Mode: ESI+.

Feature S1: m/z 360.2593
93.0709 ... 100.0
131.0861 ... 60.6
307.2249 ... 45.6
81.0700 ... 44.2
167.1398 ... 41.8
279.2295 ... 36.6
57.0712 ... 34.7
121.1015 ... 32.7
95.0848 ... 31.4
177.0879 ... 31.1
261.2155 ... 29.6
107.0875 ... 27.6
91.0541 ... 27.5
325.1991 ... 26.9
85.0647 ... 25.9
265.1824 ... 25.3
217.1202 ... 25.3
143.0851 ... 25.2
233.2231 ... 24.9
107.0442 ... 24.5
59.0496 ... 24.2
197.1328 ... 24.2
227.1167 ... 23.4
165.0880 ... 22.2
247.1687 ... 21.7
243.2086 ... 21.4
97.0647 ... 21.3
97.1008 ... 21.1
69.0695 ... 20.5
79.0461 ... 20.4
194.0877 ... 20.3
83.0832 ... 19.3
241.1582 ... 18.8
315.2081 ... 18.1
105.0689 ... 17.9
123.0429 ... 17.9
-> Low-mass fragments fit 143.0851 C11H11+, 131.0861 C10H11+, 121.1015 C9H13+, 97.1008 C7H13+, 93.0709 C7H9+, 91.0541 C7H7+, 81.0700 C6H9+, 69.0695 C5H9+, 59.0496 C3H7O+. Commonly read as 91.0541 (benzyl or tropylium), though other structures fit. No confident formula. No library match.

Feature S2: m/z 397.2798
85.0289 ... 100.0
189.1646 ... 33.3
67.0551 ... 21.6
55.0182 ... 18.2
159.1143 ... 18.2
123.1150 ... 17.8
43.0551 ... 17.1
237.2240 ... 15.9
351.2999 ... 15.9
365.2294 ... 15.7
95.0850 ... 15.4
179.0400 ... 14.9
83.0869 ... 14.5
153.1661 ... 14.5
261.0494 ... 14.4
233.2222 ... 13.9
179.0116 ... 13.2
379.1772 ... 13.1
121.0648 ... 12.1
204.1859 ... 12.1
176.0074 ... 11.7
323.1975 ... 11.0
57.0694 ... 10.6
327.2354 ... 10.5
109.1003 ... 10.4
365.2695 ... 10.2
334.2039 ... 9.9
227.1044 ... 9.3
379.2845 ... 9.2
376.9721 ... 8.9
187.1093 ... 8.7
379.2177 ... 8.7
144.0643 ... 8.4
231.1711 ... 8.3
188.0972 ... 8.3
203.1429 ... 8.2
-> Low-mass fragments fit 95.0850 C7H11+, 85.0289 C4H5O2+, 67.0551 C5H7+, 57.0694 C4H9+, 55.0182 C3H3O+, 43.0551 C3H7+. No confident formula. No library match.

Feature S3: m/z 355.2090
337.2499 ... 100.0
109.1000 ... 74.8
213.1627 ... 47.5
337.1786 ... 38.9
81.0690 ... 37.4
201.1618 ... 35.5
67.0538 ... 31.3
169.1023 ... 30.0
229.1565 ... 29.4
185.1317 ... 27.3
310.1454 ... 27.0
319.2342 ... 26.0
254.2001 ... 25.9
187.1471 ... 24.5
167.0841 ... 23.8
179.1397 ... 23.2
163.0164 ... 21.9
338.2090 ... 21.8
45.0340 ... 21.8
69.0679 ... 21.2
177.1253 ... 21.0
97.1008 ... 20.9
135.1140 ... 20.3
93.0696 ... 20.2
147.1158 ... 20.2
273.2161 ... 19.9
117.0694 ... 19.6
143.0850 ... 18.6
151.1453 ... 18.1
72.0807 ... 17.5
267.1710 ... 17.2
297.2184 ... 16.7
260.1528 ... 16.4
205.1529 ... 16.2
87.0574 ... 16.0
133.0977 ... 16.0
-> Low-mass fragments fit 143.0850 C11H11+, 117.0694 C9H9+, 97.1008 C7H13+, 93.0696 C7H9+, 72.0807 C4H10N+, 67.0538 C5H7+, 45.0340 C2H5O+. No confident formula. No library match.

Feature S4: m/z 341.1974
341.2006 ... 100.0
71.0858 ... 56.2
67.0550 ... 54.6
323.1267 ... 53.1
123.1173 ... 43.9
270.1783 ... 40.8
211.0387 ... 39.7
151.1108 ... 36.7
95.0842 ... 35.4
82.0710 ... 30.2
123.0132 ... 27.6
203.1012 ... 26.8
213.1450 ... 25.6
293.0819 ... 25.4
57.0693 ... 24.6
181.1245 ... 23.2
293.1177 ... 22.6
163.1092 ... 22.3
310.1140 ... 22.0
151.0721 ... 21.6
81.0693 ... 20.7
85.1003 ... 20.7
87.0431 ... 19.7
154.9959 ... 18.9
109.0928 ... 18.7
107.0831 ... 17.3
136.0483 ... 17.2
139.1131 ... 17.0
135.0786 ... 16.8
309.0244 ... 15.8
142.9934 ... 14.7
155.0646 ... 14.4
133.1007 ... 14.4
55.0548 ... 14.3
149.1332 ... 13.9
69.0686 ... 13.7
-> Low-mass fragments fit 149.1332 C11H17+, 133.1007 C10H13+, 123.1173 C9H15+, 87.0431 C4H7O2+, 85.1003 C6H13+, 81.0693 C6H9+, 71.0858 C5H11+, 69.0686 C5H9+, 67.0550 C5H7+, 57.0693 C4H9+, 55.0548 C4H7+. No confident formula. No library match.

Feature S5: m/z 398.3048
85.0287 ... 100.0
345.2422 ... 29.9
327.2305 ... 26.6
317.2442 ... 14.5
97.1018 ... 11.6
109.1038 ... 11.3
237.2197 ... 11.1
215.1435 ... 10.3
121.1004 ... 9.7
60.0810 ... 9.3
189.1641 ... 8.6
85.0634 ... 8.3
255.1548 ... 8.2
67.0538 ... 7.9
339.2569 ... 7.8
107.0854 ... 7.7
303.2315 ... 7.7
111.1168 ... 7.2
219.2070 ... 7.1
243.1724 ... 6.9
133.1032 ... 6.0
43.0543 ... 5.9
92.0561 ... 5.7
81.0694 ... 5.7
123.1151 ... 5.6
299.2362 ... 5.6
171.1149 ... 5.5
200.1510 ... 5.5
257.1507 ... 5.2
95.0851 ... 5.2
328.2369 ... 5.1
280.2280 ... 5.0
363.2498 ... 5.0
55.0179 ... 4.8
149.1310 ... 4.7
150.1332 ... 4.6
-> Candidate ion formulas, none certain: C26H40NO2+, score 0.71. Under C26H40NO2+: peaks explained: 327.2305 C22H31O2+, 303.2315 C20H31O2+, 299.2362 C21H31O+, 280.2280 C17H30NO2+, 243.1724 C17H23O+, 237.2197 C16H29O+, 215.1435 C15H19O+, 189.1641 C14H21+, 121.1004 C9H13+, 111.1168 C8H15+, 107.0854 C8H11+, 97.1018 C7H13+, 95.0851 C7H11+, 85.0287 C4H5O2+, 81.0694 C6H9+, 67.0538 C5H7+, 60.0810 C3H10N+, 55.0179 C3H3O+, 43.0543 C3H7+. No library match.

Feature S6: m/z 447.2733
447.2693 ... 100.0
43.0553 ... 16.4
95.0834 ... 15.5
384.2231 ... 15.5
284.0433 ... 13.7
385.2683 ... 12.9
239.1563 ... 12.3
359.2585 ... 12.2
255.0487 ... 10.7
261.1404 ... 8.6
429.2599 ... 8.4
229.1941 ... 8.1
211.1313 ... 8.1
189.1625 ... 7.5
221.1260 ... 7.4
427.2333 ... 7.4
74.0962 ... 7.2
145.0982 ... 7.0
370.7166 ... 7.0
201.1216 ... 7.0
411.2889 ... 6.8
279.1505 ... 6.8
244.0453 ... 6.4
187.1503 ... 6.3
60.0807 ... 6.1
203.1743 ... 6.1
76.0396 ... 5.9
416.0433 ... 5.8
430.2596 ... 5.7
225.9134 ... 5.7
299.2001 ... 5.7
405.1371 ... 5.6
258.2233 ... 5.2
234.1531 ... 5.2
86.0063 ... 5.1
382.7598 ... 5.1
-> Mass differences fit H2O to 429.2599. Low-mass fragments fit 76.0396 C2H6NO2+, 74.0962 C4H12N+, 60.0807 C3H10N+, 43.0553 C3H7+. No confident formula. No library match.

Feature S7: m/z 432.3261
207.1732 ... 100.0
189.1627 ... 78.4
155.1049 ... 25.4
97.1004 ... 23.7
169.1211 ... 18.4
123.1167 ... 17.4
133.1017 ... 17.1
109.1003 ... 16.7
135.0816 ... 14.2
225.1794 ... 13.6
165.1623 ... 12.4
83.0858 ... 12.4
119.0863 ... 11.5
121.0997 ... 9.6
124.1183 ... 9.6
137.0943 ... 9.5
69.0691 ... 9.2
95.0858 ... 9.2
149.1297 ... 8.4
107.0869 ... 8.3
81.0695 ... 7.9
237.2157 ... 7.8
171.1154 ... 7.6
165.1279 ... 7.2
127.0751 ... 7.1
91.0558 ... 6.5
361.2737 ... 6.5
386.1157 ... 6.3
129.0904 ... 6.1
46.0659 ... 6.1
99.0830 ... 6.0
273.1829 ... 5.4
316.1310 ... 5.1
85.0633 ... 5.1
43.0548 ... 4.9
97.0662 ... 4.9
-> Low-mass fragments fit 165.1279 C11H17O+, 133.1017 C10H13+, 123.1167 C9H15+, 119.0863 C9H11+, 97.1004 C7H13+, 95.0858 C7H11+, 83.0858 C6H11+, 81.0695 C6H9+, 69.0691 C5H9+, 46.0659 C2H8N+. No confident formula. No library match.

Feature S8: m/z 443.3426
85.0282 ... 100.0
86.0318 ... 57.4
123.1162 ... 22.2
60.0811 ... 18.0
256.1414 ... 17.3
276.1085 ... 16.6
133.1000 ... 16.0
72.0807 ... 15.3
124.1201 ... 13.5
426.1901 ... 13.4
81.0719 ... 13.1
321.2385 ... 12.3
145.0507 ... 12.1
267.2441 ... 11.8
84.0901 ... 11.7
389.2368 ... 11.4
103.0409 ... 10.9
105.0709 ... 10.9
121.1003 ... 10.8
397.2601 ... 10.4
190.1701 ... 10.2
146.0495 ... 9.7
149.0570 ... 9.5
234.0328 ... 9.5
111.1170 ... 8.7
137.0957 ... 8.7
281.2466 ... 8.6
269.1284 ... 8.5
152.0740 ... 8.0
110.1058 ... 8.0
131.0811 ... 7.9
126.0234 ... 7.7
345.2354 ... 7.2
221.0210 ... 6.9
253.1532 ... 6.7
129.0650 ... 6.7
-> Low-mass fragments fit 131.0811 C5H11N2O2+, 123.1162 C9H15+, 111.1170 C8H15+, 105.0709 C8H9+, 85.0282 C4H5O2+, 72.0807 C4H10N+, 60.0811 C3H10N+. Commonly read as 85.0282 (the acylcarnitine marker), though other structures fit. No confident formula. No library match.

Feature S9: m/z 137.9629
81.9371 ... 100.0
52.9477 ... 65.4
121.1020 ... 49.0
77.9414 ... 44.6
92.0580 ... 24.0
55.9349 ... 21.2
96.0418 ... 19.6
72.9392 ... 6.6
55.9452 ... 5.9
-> Reads as inorganic or metal-containing ion. Confidence 0.80.

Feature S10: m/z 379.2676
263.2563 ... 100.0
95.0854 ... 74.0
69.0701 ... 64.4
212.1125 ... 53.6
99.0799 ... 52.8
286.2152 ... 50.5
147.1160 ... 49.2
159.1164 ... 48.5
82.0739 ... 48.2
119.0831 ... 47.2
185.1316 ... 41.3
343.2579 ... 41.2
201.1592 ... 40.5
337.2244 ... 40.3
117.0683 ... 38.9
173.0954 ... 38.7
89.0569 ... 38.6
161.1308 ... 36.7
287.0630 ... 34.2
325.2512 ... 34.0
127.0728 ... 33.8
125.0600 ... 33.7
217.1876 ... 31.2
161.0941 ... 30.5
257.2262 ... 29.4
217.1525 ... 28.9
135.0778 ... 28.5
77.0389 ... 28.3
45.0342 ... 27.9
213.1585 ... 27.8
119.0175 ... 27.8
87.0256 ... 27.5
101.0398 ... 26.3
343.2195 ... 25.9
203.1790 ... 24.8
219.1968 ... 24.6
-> Low-mass fragments fit 159.1164 C12H15+, 95.0854 C7H11+, 77.0389 C6H5+, 69.0701 C5H9+, 45.0342 C2H5O+. No confident formula. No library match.

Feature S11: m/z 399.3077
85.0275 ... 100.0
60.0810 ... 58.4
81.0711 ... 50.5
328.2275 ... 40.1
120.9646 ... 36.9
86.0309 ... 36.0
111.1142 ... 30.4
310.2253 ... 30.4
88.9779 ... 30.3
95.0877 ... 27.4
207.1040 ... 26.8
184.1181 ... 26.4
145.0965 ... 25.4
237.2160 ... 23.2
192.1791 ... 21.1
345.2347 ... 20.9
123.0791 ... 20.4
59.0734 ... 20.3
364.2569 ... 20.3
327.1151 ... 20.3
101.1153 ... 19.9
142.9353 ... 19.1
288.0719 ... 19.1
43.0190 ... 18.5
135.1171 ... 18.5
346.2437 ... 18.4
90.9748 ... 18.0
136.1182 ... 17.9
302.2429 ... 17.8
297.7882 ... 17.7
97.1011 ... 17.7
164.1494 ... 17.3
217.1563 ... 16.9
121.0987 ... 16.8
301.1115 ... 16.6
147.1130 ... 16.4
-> Low-mass fragments fit 145.0965 C6H13N2O2+, 135.1171 C10H15+, 97.1011 C7H13+, 60.0810 C3H10N+, 43.0190 C2H3O+. No confident formula. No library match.

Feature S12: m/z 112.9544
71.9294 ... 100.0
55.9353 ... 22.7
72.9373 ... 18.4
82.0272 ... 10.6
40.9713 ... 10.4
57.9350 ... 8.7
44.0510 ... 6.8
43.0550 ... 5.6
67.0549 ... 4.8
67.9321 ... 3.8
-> Reads as inorganic or metal-containing ion. Confidence 0.80.

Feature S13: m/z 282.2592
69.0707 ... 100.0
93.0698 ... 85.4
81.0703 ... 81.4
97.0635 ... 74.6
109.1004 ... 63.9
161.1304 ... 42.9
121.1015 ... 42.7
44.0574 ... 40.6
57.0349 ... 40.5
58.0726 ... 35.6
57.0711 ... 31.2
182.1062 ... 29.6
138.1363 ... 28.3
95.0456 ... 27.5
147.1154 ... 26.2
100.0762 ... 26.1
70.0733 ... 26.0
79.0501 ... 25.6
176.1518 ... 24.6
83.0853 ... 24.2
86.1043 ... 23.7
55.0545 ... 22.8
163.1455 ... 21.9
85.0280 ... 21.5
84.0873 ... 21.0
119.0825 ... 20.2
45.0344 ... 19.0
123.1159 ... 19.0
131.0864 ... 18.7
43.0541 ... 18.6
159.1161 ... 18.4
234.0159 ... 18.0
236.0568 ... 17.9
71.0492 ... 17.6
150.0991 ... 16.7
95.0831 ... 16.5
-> Low-mass fragments fit 81.0703 C6H9+, 69.0707 C5H9+, 55.0545 C4H7+, 45.0344 C2H5O+, 43.0541 C3H7+. No confident formula. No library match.

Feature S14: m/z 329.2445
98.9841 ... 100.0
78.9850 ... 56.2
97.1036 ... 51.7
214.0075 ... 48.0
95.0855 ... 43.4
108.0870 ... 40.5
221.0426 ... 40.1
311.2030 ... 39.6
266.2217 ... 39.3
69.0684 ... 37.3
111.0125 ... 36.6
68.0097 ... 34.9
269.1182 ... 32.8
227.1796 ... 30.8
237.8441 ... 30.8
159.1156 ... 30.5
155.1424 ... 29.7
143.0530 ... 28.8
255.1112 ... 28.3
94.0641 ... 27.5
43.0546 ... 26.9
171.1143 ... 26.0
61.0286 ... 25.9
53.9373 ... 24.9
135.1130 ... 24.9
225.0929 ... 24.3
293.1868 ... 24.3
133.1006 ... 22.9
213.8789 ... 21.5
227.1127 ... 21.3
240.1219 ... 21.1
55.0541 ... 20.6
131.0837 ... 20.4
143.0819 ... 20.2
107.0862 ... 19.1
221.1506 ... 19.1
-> Best ion formula, uncertain: C20H34NaO2+. This spectrum alone may not be enough to confirm it. Much of the strong signal is not assigned to this ion.

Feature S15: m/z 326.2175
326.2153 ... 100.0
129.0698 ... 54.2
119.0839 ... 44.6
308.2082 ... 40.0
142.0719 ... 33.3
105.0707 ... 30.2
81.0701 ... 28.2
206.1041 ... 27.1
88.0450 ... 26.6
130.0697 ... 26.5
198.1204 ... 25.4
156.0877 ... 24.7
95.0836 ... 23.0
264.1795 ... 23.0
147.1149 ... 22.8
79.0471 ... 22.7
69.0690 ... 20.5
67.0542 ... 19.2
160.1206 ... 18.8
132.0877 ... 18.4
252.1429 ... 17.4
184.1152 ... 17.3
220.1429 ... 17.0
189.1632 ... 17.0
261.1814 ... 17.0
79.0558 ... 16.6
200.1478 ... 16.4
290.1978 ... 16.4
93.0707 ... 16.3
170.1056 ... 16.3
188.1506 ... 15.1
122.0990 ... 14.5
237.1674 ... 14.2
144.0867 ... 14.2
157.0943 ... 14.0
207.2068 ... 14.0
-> Low-mass fragments fit 105.0707 C8H9+, 93.0707 C7H9+, 81.0701 C6H9+, 69.0690 C5H9+, 67.0542 C5H7+. No confident formula. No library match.

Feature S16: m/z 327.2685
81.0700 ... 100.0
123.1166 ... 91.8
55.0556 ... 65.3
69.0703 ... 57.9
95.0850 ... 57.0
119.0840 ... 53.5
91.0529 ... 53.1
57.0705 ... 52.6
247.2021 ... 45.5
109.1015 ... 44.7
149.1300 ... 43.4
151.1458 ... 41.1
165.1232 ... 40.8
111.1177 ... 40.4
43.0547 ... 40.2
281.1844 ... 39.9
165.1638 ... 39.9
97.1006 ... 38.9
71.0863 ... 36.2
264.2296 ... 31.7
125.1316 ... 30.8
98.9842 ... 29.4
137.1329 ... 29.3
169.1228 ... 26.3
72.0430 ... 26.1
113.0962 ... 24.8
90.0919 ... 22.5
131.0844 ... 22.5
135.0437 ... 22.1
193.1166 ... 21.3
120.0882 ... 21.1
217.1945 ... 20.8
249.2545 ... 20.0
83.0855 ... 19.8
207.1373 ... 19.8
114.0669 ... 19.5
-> Low-mass fragments fit 165.1638 C12H21+, 137.1329 C10H17+, 125.1316 C9H17+, 123.1166 C9H15+, 111.1177 C8H15+, 109.1015 C8H13+, 97.1006 C7H13+, 95.0850 C7H11+, 90.0919 C4H12NO+, 83.0855 C6H11+, 81.0700 C6H9+, 71.0863 C5H11+, 69.0703 C5H9+, 57.0705 C4H9+, 43.0547 C3H7+. No confident formula. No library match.

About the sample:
Organism: Homo sapiens
Acquired on: 6545 Q-TOF LC/MS
Dataset: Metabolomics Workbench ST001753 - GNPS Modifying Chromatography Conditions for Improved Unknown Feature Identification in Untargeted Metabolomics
Keywords: GNPS
